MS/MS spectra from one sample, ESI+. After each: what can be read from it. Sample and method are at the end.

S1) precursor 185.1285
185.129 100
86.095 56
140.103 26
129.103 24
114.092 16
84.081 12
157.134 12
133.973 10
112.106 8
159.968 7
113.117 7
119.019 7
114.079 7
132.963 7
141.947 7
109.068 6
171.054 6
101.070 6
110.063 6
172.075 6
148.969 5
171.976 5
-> Ion C9H17N2O2+, likely [M+H]+ of C9H16N2O2; structure open. Likely class: Carboxylic acids and derivatives. Confidence 0.88. RT = 1.8 min.
Annotated peaks: 185.129 C9H17N2O2+ (precursor); 157.134 C8H17N2O+ (CO lost); 129.103 C6H13N2O+ (C3H4O lost); 114.092 C6H12NO+ (C3H5NO lost); 101.070 C4H9N2O+ (C5H8O lost); 86.095 C5H12N+ (C4H5NO2 lost); 84.081 C5H10N+ (C4H7NO2 lost)

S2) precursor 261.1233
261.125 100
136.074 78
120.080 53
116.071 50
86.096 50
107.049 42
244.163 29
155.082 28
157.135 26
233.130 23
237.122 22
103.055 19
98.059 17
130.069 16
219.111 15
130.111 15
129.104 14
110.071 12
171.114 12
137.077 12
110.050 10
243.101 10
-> Best ion formula, uncertain: C14H17N2O3+. Confidence 0.69. RT = 1.8 min.
Candidates for C14H16N2O3 [M+H]+, with the chance of each: cyclo(tyrosyl-prolyl), O=C1NC(Cc2ccc(O)cc2)C(=O)N2CCCC12 34%; other 66%
Annotated peaks: 261.125 C14H17N2O3+ (precursor); 233.130 C13H17N2O2+ (CO lost); 219.111 C12H15N2O2+ (C2H2O lost); 155.082 C7H11N2O2+ (C7H6O lost); 136.074 C8H10NO+ (C6H7NO2 lost); 120.080 C8H10N+ (C6H7NO3 lost); 116.071 C5H10NO2+ (C9H7NO lost); 107.049 C7H7O+ (C7H10N2O2 lost); 103.055 C8H7+ (C6H10N2O3 lost); 98.059 C5H8NO+ (C9H9NO2 lost); 86.096 C5H12N+ (C9H5NO3 lost)

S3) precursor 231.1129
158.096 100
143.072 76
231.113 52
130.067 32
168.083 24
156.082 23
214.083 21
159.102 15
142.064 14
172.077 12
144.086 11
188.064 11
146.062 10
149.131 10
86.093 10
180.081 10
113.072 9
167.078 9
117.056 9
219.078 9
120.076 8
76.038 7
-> Ion C13H15N2O2+, likely [M+H]+ of C13H14N2O2; structure open. Confidence 0.85. RT = 1.8 min.
Candidates for C13H14N2O2 [M+H]+, with the chance of each: Tetrahydroharman-3-carboxylic acid, CC1NC(C(=O)O)Cc2c1[nH]c1ccccc21 14%; other 86%
Annotated peaks: 231.113 C13H15N2O2+ (precursor); 172.077 C11H10NO+ (C2H5NO lost); 158.096 C11H12N+ (C2H3NO2 lost); 142.064 C10H8N+ (C3H7NO2 lost); 113.072 C5H9N2O+ (C8H6O lost); 76.038 C2H6NO2+ (C11H9N lost)

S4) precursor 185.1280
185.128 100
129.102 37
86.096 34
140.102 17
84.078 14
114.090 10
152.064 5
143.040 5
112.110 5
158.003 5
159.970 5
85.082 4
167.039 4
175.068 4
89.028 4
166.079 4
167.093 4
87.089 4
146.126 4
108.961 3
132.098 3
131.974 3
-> Ion C9H17N2O2+, likely [M+H]+ of C9H16N2O2; structure open. Confidence 0.82. RT = 1.8 min.
Annotated peaks: 185.128 C9H17N2O2+ (precursor); 129.102 C6H13N2O+ (C3H4O lost); 114.090 C6H12NO+ (C3H5NO lost); 112.110 C7H14N+ (C2H3NO2 lost); 86.096 C5H12N+ (C4H5NO2 lost)

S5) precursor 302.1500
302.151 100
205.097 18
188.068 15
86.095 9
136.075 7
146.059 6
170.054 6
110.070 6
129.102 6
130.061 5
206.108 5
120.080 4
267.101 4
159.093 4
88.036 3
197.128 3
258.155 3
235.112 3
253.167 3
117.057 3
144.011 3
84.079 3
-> Best ion formula, uncertain: C16H20N3O3+. Confidence 0.63. RT = 1.8 min.
Candidates for C16H19N3O3 [M+H]+, with the chance of each: prolyltryptophan, O=C(O)C(Cc1c[nH]c2ccccc12)NC(=O)C1CCCN1 19%; other 81%
Annotated peaks: 302.151 C16H20N3O3+ (precursor); 205.097 C11H13N2O2+ (C5H7NO lost); 197.128 C10H17N2O2+ (C6H3NO lost); 170.054 C6H8N3O3+ (C10H12 lost); 146.059 C9H8NO+ (C7H12N2O2 lost); 136.075 C8H10NO+ (C8H10N2O2 lost); 130.061 C4H8N3O2+ (C12H12O lost); 129.102 C6H13N2O+ (C10H7NO2 lost); 120.080 C8H10N+ (C8H10N2O3 lost); 110.070 C5H8N3+ (C11H12O3 lost); 86.095 C5H12N+

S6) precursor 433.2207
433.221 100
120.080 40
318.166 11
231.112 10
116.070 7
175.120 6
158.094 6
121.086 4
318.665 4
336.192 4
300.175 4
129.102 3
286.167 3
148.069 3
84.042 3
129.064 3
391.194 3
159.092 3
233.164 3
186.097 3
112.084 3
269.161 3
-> Best ion formula, uncertain: C20H29N6O5+. A better scan would help confirm this. Confidence 0.71. RT = 1.8 min.
Candidates for C20H28N6O5 [M+H]+, with the chance of each: PyroGlu-Phe-Arg, NC(N)=NCCCC(NC(=O)C(Cc1ccccc1)NC(=O)C1CCC(=O)N1)C(=O)O 24%; other 76%
Annotated peaks: 433.221 C20H29N6O5+ (precursor); 391.194 C19H27N4O5+ (CH2N2 lost); 336.192 C17H26N3O4+ (C3H3N3O lost); 286.167 C15H20N5O+ (C5H9NO4 lost); 269.161 C12H21N4O3+ (C8H8N2O2 lost); 233.164 C14H21N2O+; 231.112 C13H15N2O2+; 186.097 C6H12N5O2+; 159.092 C10H11N2+; 129.102 C6H13N2O+; 120.080 C8H10N+; 116.070 C5H10NO2+

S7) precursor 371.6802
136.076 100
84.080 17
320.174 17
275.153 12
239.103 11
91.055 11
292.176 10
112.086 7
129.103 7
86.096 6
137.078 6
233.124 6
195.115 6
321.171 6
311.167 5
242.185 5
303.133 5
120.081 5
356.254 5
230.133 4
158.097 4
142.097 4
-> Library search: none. No formula scored well. Fragments with one fitting formula: 86.096 C5H12N+, 84.080 C5H10N+. RT = 1.8 min

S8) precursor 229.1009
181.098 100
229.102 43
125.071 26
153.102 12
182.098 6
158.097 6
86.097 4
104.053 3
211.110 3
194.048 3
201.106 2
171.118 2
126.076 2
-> [M+H]+ of C10H16N2O2S; a weak lead is cyclo(methionylpropyl), CSCCC1NC(=O)C2CCCN2C1=O or something close to it. Confidence 0.58. RT = 1.8 min.
Candidates for C10H16N2O2S [M+H]+, with the chance of each: cyclo(methionylpropyl), CSCCC1NC(=O)C2CCCN2C1=O 58%; other 42%
Annotated peaks: 229.102 C10H17N2O2S+ (precursor); 181.098 C9H13N2O2+ (CH4S lost); 153.102 C8H13N2O+ (C2H4OS lost); 125.071 C6H9N2O+ (C4H8OS lost)

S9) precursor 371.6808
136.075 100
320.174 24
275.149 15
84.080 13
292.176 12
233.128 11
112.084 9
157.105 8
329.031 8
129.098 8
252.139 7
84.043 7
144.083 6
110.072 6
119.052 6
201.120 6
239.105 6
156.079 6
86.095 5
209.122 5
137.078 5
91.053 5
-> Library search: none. No formula scored well. Fragments with one fitting formula: 86.095 C5H12N+, 84.080 C5H10N+. RT = 1.8 min

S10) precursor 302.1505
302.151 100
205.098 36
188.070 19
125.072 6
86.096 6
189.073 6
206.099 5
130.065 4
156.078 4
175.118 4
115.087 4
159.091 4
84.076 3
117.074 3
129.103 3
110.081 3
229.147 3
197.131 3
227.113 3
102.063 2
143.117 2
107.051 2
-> Ion C16H20N3O3+, likely [M+H]+ of C16H19N3O3; structure open. Likely class: Carboxylic acids and derivatives. Confidence 0.88. RT = 1.8 min.
Candidates for C16H19N3O3 [M+H]+, with the chance of each: prolyltryptophan, O=C(O)C(Cc1c[nH]c2ccccc12)NC(=O)C1CCCN1 44%; other 56%
Annotated peaks: 302.151 C16H20N3O3+ (precursor); 205.098 C11H13N2O2+ (C5H7NO lost); 197.131 C15H17+ (CH3N3O3 lost); 188.070 C11H10NO2+ (C5H10N2O lost); 159.091 C10H11N2+ (C6H9NO3 lost); 143.117 C7H15N2O+ (C9H5NO2 lost); 130.065 C9H8N+ (C7H12N2O3 lost); 129.103 C6H13N2O+ (C10H7NO2 lost); 115.087 C5H11N2O+ (C11H9NO2 lost); 86.096 C5H12N+

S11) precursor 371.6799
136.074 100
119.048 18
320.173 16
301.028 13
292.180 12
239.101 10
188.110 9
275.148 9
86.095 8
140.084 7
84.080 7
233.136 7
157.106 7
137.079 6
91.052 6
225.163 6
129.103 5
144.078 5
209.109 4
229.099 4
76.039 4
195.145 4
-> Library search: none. No formula scored well. Fragments with one fitting formula: 86.095 C5H12N+, 84.080 C5H10N+. RT = 1.8 min

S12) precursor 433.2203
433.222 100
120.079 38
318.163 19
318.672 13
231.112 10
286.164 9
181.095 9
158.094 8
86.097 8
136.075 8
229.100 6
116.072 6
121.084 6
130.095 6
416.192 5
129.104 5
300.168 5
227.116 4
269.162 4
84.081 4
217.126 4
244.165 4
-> Best ion formula, uncertain: C20H29N6O5+. A better scan would help confirm this. Confidence 0.69. RT = 1.8 min.
Candidates for C20H28N6O5 [M+H]+, with the chance of each: PyroGlu-Phe-Arg, NC(N)=NCCCC(NC(=O)C(Cc1ccccc1)NC(=O)C1CCC(=O)N1)C(=O)O 24%; other 76%
Annotated peaks: 433.222 C20H29N6O5+ (precursor); 416.192 C20H26N5O5+ (NH3 lost); 244.165 C11H22N3O3+ (C9H7N3O2 lost); 231.112 C13H15N2O2+; 136.075 C8H10NO+; 116.072 C5H10NO2+; 86.097 C5H12N+; 84.081 C5H10N+

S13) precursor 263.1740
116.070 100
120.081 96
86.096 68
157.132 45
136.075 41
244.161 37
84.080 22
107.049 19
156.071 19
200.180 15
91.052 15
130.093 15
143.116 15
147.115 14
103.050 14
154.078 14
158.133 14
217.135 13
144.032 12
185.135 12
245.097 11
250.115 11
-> Best ion formula, uncertain: C15H23N2O2+. A better scan would help confirm this. Confidence 0.55. RT = 1.8 min.
Annotated peaks: 217.135 C13H17N2O+ (C2H6O lost); 157.132 C8H17N2O+ (C7H6O lost); 147.115 C11H15+ (C4H8N2O2 lost); 136.075 C8H10NO+ (C7H13NO lost); 120.081 C8H10N+ (C7H13NO2 lost); 116.070 C5H10NO2+ (C10H13N lost); 107.049 C7H7O+ (C8H16N2O lost); 103.050 C3H7N2O2+ (C12H16 lost); 86.096 C5H12N+ (C10H11NO2 lost); 84.080 C5H10N+ (C10H13NO2 lost)

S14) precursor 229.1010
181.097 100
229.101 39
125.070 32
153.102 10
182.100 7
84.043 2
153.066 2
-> [M+H]+ of C10H16N2O2S; a weak lead is cyclo(methionylpropyl), CSCCC1NC(=O)C2CCCN2C1=O or something close to it. Confidence 0.60. RT = 1.8 min.
Candidates for C10H16N2O2S [M+H]+, with the chance of each: cyclo(methionylpropyl), CSCCC1NC(=O)C2CCCN2C1=O 60%; other 40%
Annotated peaks: 229.101 C10H17N2O2S+ (precursor); 181.097 C9H13N2O2+ (CH4S lost); 153.102 C8H13N2O+ (C2H4OS lost); 125.070 C6H9N2O+ (C4H8OS lost)

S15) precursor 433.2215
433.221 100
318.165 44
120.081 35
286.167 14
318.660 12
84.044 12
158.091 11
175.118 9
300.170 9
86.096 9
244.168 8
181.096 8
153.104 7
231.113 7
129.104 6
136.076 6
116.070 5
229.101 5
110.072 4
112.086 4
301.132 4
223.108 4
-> Best ion formula, uncertain: C20H29N6O5+. A better scan would help confirm this. Confidence 0.68. RT = 1.8 min.
Candidates for C20H28N6O5 [M+H]+, with the chance of each: PyroGlu-Phe-Arg, NC(N)=NCCCC(NC(=O)C(Cc1ccccc1)NC(=O)C1CCC(=O)N1)C(=O)O 24%; other 76%
Annotated peaks: 433.221 C20H29N6O5+ (precursor); 300.170 C17H22N3O2+ (C3H7N3O3 lost); 244.168 C16H22NO+ (C4H7N5O4 lost); 231.113 C13H15N2O2+; 223.108 C11H15N2O3+; 181.096 C9H13N2O2+; 175.118 C6H15N4O2+; 158.091 C6H12N3O2+; 136.076 C8H10NO+; 120.081 C8H10N+; 116.070 C5H10NO2+; 112.086 C5H10N3+; 110.072 C5H8N3+; 86.096 C5H12N+; 84.044 C4H6NO+

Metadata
Species named by the depositors: Escherichia coli
Acquired on: maXis 4G
Study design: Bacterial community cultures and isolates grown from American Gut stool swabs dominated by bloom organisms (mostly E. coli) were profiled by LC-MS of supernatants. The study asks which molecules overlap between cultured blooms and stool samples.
Medium: tryptic soy broth
Material: culture supernatant
Extract: solid-phase extraction, methanol eluate
Title: AMG Bloom Attack
Tags: bacteria, cultures, bloom
Repository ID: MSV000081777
